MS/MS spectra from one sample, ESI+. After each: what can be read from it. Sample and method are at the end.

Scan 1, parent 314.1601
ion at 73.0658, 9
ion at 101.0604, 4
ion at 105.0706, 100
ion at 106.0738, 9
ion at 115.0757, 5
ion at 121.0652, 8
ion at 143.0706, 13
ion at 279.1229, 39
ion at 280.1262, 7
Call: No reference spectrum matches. Candidate ion formulas, none certain: C15H24NO6+, score 0.57. If C15H24NO6+: peaks explained: 279.1229 C15H19O5+, 121.0652 C8H9O+, 115.0757 C6H11O2+, 105.0706 C8H9+, 101.0604 C5H9O2+, 73.0658 C4H9O+. It comes off at 6.5 min.

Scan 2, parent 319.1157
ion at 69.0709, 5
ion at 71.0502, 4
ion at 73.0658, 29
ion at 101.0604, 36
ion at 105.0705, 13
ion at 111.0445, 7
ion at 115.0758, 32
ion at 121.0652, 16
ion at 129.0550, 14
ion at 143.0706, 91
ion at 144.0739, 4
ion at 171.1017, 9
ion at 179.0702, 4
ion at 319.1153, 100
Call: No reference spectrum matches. Candidate ion formulas, none certain: C17H19O6+, score 0.31. By mass alone: 105.0705 C8H9+, 101.0604 C5H9O2+, 73.0658 C4H9O+, 69.0709 C5H9+. It comes off at 6.5 min.

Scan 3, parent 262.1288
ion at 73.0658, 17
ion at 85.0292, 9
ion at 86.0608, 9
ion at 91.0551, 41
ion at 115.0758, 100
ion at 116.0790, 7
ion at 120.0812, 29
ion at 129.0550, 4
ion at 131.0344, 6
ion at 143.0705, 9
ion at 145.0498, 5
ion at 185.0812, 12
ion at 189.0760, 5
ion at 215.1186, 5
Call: Tentative composition C11H20NO6+. A better scan would help confirm this. Estimated probability 0.68. It comes off at 6.5 min.
Peak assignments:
73.0658 C4H9O+
85.0292 C4H5O2+
91.0551 C7H7+
115.0758 C6H11O2+
129.0550 C6H9O3+
131.0344 C5H7O4+
145.0498 C6H9O4+
185.0812 C9H13O4+ (C2H7NO2 lost)
189.0760 C8H13O5+ (C3H7NO lost)

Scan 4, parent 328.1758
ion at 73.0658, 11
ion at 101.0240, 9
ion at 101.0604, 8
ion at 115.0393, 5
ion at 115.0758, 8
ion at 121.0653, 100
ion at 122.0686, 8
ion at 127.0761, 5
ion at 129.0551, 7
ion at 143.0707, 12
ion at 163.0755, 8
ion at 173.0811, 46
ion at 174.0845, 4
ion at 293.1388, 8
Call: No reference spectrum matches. Candidate ion formulas, none certain: C16H26NO6+, score 0.70. If C16H26NO6+: assigned ions: 293.1388 C16H21O5+, 173.0811 C8H13O4+, 163.0755 C10H11O2+, 129.0551 C6H9O3+, 127.0761 C7H11O2+, 121.0653 C8H9O+, 115.0758 C6H11O2+, 115.0393 C5H7O3+, 101.0604 C5H9O2+, 101.0240 C4H5O3+, 73.0658 C4H9O+. It comes off at 6.5 min.

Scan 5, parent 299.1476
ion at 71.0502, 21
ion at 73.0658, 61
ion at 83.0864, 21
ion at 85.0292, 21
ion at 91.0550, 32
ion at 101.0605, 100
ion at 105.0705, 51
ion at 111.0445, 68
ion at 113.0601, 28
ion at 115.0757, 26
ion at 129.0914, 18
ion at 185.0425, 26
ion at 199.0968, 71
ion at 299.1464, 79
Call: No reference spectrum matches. No confident formula. By mass alone: 105.0705 C8H9+, 101.0605 C5H9O2+, 91.0550 C7H7+, 85.0292 C4H5O2+, 83.0864 C6H11+, 73.0658 C4H9O+, 71.0502 C4H7O+. It comes off at 6.5 min.

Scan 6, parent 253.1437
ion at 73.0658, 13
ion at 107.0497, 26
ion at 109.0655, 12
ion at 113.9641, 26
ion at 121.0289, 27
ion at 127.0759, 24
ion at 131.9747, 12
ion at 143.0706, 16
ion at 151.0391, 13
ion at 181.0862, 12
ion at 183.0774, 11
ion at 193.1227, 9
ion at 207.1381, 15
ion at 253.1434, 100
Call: Possibly a dimer of the ion at 127.0759. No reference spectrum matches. No confident formula. Losses from the precursor: CH2O2 to 207.1381, C2H4O2 to 193.1227. By mass alone: 73.0658 C4H9O+. It comes off at 6.5 min.

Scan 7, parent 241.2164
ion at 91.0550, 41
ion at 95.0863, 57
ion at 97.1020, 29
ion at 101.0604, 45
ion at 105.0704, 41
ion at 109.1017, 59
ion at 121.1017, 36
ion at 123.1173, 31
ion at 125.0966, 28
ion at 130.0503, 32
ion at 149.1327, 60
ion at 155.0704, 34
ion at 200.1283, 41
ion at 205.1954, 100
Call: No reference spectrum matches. No confident formula. Losses from the precursor: 2 H2O to 205.1954. By mass alone: 123.1173 C9H15+, 109.1017 C8H13+, 101.0604 C5H9O2+, 97.1020 C7H13+, 95.0863 C7H11+. It comes off at 6.5 min.

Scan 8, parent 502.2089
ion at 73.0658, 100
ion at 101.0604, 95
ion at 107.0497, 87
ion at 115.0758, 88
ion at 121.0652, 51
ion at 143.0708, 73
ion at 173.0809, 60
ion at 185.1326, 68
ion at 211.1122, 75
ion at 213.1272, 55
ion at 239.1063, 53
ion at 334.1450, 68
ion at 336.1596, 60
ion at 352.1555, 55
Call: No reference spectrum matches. Candidate ion formulas, none certain: C26H32NO9+, score 0.21. By mass alone: 101.0604 C5H9O2+, 73.0658 C4H9O+. It comes off at 6.5 min.

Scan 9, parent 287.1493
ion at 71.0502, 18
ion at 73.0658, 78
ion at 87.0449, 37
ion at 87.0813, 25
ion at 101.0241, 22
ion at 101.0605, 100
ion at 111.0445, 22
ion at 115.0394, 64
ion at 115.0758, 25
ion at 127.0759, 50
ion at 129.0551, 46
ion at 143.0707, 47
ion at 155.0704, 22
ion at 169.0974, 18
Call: Tentative composition C14H23O6+. This spectrum alone may not be enough to confirm it. Estimated probability 0.54. It comes off at 6.5 min.
Possible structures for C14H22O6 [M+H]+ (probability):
29% C=C(C)C(=O)OCCOCCOCCOC(=O)C(=C)C
71% not listed
Peak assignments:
71.0502 C4H7O+
73.0658 C4H9O+
87.0449 C4H7O2+
87.0813 C5H11O+
101.0241 C4H5O3+
101.0605 C5H9O2+
111.0445 C6H7O2+
115.0394 C5H7O3+
115.0758 C6H11O2+
127.0759 C7H11O2+
129.0551 C6H9O3+
155.0704 C8H11O3+

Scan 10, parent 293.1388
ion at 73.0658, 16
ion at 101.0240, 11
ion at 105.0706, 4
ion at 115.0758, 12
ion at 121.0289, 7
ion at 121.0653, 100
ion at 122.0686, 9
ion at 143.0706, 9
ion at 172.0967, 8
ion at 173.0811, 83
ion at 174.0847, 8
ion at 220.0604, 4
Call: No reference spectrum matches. Candidate ion formulas, none certain: C16H21O5+, score 0.60. The first would be C16H20O5 as [M+H]+. If C16H21O5+: assigned ions: 173.0811 C8H13O4+, 121.0653 C8H9O+, 121.0289 C7H5O2+, 115.0758 C6H11O2+, 105.0706 C8H9+, 101.0240 C4H5O3+, 73.0658 C4H9O+. It comes off at 6.5 min.

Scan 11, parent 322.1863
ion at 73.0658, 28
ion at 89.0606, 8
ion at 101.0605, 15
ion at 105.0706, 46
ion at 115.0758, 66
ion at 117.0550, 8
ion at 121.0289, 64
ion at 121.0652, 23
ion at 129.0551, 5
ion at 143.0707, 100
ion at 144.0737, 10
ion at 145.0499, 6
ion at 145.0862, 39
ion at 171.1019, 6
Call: Likely formula C14H24O7 ([M+NH4]+, ion C14H28NO7+). Estimated probability 0.75. It comes off at 6.5 min.
Peak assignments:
73.0658 C4H9O+
89.0606 C4H9O2+
101.0605 C5H9O2+
105.0706 C8H9+
115.0758 C6H11O2+
117.0550 C5H9O3+
121.0289 C7H5O2+
121.0652 C8H9O+
129.0551 C6H9O3+
145.0499 C6H9O4+
145.0862 C7H13O3+
171.1019 C9H15O3+

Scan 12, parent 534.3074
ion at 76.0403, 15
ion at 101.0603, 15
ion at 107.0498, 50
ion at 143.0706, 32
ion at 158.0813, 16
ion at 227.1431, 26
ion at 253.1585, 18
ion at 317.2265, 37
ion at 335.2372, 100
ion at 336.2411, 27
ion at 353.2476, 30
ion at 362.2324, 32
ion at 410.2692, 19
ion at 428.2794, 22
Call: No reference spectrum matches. Candidate ion formulas, none certain: C29H44NO8+, score 0.41. By mass alone: 107.0498 C7H7O+, 76.0403 C2H6NO2+. It comes off at 6.5 min.

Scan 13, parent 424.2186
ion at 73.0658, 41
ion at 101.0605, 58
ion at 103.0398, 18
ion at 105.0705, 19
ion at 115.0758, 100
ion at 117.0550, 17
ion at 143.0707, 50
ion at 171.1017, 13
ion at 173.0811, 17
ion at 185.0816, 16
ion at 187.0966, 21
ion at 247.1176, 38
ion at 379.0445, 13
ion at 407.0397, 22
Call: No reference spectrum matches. Candidate ion formulas, none certain: C18H34NO10+, score 0.31. By mass alone: 117.0550 C5H9O3+, 105.0705 C8H9+, 103.0398 C4H7O3+, 101.0605 C5H9O2+, 73.0658 C4H9O+. It comes off at 6.5 min.

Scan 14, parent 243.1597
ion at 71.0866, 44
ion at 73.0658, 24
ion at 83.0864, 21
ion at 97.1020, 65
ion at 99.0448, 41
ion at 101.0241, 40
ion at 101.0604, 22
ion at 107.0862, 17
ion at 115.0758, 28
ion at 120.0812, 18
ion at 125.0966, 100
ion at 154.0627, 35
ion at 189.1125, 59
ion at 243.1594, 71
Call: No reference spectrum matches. No confident formula. Losses from the precursor: C6H10O4 to 97.1020. By mass alone: 120.0812 C8H10N+, 107.0862 C8H11+, 101.0604 C5H9O2+, 101.0241 C4H5O3+, 99.0448 C5H7O2+, 97.1020 C7H13+, 83.0864 C6H11+, 73.0658 C4H9O+, 71.0866 C5H11+. It comes off at 6.5 min.

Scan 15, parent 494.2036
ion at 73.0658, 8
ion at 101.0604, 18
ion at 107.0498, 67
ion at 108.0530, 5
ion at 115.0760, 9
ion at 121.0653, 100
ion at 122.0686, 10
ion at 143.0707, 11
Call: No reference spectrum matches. No confident formula. By mass alone: 101.0604 C5H9O2+, 73.0658 C4H9O+. It comes off at 6.6 min.

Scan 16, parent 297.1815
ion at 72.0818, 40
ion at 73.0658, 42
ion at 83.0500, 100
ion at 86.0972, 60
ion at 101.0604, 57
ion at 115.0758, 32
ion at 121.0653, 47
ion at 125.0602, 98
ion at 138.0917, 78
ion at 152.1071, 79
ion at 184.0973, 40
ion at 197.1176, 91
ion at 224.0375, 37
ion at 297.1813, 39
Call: Tentative composition C15H25N2O4+. Estimated probability 0.65. It comes off at 6.6 min.
Peak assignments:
72.0818 C4H10N+
73.0658 C4H9O+
83.0500 C5H7O+
86.0972 C5H12N+
101.0604 C5H9O2+
115.0758 C6H11O2+
121.0653 C8H9O+
125.0602 C7H9O2+
138.0917 C8H12NO+
152.1071 C9H14NO+
184.0973 C9H14NO3+
197.1176 C11H17O3+
297.1813 C15H25N2O4+ precursor

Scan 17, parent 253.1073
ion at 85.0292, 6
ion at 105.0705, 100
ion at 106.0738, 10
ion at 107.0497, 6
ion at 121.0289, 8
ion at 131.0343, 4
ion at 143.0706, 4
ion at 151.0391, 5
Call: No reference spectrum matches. Candidate ion formulas, none certain: C13H17O5+, score 0.69. The first would be C13H16O5 as [M+H]+. If C13H17O5+: fragments: 151.0391 C8H7O3+, 131.0343 C5H7O4+, 121.0289 C7H5O2+, 107.0497 C7H7O+, 105.0705 C8H9+, 85.0292 C4H5O2+. It comes off at 6.6 min.

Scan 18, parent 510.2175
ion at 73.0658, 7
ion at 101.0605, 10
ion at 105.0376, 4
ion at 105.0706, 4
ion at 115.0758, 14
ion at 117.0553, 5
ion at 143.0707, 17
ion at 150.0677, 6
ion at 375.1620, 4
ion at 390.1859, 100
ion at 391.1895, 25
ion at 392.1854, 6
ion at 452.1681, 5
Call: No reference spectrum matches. No confident formula. By mass alone: 101.0605 C5H9O2+, 73.0658 C4H9O+. It comes off at 6.6 min.

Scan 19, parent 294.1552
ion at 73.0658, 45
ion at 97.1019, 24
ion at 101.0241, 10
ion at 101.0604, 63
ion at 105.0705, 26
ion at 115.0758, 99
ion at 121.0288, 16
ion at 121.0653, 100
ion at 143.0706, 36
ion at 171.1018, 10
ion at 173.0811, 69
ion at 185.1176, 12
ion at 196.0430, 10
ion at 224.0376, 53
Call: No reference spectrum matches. Candidate ion formulas, none certain: C12H24NO7+, score 0.53. The first would be C12H20O7 as [M+NH4]+. If C12H24NO7+: main product ions: 185.1176 C10H17O3+, 173.0811 C8H13O4+, 171.1018 C9H15O3+, 121.0653 C8H9O+, 121.0288 C7H5O2+, 115.0758 C6H11O2+, 105.0705 C8H9+, 101.0604 C5H9O2+, 101.0241 C4H5O3+, 97.1019 C7H13+, 73.0658 C4H9O+. It comes off at 6.6 min.

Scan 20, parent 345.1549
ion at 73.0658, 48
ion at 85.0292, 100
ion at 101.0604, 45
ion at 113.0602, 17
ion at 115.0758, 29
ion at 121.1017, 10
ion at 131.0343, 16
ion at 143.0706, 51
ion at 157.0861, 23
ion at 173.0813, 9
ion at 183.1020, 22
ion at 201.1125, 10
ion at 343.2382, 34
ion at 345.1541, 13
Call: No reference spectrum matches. Candidate ion formulas, none certain: C16H25O8+, score 0.63; C17H21N4O4+, score 0.23. The first would be C16H24O8 as [M+H]+. If C16H25O8+: fragments: 201.1125 C10H17O4+, 183.1020 C10H15O3+, 173.0813 C8H13O4+, 157.0861 C8H13O3+, 131.0343 C5H7O4+, 121.1017 C9H13+, 115.0758 C6H11O2+, 113.0602 C6H9O2+, 101.0604 C5H9O2+, 85.0292 C4H5O2+, 73.0658 C4H9O+. Losses from the precursor: C6H10O5 to 183.1020. It comes off at 6.6 min.

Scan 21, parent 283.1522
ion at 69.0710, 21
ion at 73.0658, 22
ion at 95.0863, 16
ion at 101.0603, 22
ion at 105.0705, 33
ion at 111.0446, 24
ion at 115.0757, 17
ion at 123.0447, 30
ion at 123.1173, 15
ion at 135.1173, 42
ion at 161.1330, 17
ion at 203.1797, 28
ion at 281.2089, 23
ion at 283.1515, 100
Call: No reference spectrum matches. No confident formula. By mass alone: 123.1173 C9H15+, 105.0705 C8H9+, 95.0863 C7H11+, 73.0658 C4H9O+, 69.0710 C5H9+. It comes off at 6.6 min.

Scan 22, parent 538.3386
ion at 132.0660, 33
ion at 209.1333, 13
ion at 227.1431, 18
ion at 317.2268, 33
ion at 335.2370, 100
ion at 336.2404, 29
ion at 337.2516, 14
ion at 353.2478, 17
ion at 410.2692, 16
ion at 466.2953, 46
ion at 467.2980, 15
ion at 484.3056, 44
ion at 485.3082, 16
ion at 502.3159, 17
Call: Likely formula C29H47NO8 ([M+H]+, ion C29H48NO8+). It comes off at 6.6 min.

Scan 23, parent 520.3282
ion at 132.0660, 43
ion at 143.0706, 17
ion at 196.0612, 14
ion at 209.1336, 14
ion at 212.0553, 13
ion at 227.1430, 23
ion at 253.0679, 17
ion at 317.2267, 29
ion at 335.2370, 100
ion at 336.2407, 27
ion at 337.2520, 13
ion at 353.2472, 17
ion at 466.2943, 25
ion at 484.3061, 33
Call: Tentative composition C29H46NO7+. Another ion of the same compound would help confirm this. Estimated probability 0.72. It comes off at 6.6 min.
Peak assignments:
132.0660 C5H10NO3+
196.0612 C9H10NO4+
209.1336 C16H17+
212.0553 C9H10NO5+
227.1430 C16H19O+
337.2520 C24H33O+
353.2472 C24H33O2+
484.3061 C29H42NO5+ (2 H2O lost)

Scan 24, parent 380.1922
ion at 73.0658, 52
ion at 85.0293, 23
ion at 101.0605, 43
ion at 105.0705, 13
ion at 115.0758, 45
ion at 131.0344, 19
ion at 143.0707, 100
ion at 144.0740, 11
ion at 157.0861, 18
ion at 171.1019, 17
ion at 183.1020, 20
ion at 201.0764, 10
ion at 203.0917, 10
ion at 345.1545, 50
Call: Likely formula C16H26O9 ([M+NH4]+, ion C16H30NO9+). Estimated probability 0.90. It comes off at 6.6 min.
Peak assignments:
73.0658 C4H9O+
85.0293 C4H5O2+
101.0605 C5H9O2+
105.0705 C8H9+
115.0758 C6H11O2+
131.0344 C5H7O4+
157.0861 C8H13O3+
171.1019 C9H15O3+
183.1020 C10H15O3+
201.0764 C9H13O5+
203.0917 C9H15O5+
345.1545 C16H25O8+ (H2O + NH3 lost)

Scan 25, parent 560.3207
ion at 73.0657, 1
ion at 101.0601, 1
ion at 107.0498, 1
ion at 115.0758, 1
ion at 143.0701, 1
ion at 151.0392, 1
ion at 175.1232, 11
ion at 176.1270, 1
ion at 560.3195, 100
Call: Composition C29H47NNaO8+; not identified further. Another ion of the same compound would help confirm this. It comes off at 6.6 min.

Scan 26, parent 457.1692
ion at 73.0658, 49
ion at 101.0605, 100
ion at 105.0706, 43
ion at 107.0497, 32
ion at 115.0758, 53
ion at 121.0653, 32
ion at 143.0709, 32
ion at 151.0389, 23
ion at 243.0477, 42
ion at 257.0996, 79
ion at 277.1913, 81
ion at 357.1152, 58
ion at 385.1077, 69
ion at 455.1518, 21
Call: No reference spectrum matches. No confident formula. By mass alone: 105.0706 C8H9+, 101.0605 C5H9O2+, 73.0658 C4H9O+. It comes off at 6.6 min.

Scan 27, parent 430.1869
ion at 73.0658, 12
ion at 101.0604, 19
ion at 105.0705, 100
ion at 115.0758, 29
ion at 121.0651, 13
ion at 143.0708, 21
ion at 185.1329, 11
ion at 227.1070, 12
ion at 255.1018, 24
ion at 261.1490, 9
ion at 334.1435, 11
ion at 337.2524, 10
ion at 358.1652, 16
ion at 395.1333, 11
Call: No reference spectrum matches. Candidate ion formulas, none certain: C23H28NO7+, score 0.61. If C23H28NO7+: peaks explained: 358.1652 C20H24NO5+, 334.1435 C21H20NO3+, 261.1490 C16H21O3+, 255.1018 C16H15O3+, 227.1070 C15H15O2+, 185.1329 C14H17+, 121.0651 C8H9O+, 115.0758 C6H11O2+, 105.0705 C8H9+, 101.0604 C5H9O2+, 73.0658 C4H9O+. Losses from the precursor: C8H13NO5 to 227.1070. It comes off at 6.6 min.

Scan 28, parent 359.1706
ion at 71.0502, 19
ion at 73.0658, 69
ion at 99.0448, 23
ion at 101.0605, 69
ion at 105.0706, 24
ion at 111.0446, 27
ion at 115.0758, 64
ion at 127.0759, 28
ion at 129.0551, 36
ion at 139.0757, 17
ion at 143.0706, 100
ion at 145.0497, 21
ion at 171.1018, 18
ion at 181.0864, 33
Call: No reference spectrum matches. Candidate ion formulas, none certain: C17H27O8+, score 0.71; C18H23N4O4+, score 0.24. The first would be C17H26O8 as [M+H]+. If C17H27O8+: peaks explained: 181.0864 C10H13O3+, 171.1018 C9H15O3+, 145.0497 C6H9O4+, 139.0757 C8H11O2+, 129.0551 C6H9O3+, 127.0759 C7H11O2+, 115.0758 C6H11O2+, 111.0446 C6H7O2+, 105.0706 C8H9+, 101.0605 C5H9O2+, 99.0448 C5H7O2+, 73.0658 C4H9O+, 71.0502 C4H7O+. It comes off at 6.6 min.

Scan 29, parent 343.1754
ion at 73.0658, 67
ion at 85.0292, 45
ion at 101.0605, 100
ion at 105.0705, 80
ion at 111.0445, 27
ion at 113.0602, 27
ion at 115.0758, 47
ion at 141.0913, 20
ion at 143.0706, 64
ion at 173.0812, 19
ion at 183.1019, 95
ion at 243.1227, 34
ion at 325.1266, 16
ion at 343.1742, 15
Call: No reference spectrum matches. Candidate ion formulas, none certain: C17H27O7+, score 0.62; C18H23N4O3+, score 0.09. The first would be C17H26O7 as [M+H]+. If C17H27O7+: assigned ions: 243.1227 C12H19O5+, 183.1019 C10H15O3+, 173.0812 C8H13O4+, 141.0913 C8H13O2+, 115.0758 C6H11O2+, 113.0602 C6H9O2+, 111.0445 C6H7O2+, 105.0705 C8H9+, 101.0605 C5H9O2+, 85.0292 C4H5O2+, 73.0658 C4H9O+. It comes off at 6.6 min.

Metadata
Organism: Fusarium fujikuroi
Acquired on: Q Exactive
Run details: material: culture extract; medium: high-nitrogen ICI medium (60 mM NH4NO3); treatment: conditioned medium of R. solanacearum ΔrmyA mutant (no ralsolamycin)
Study: Fusarium
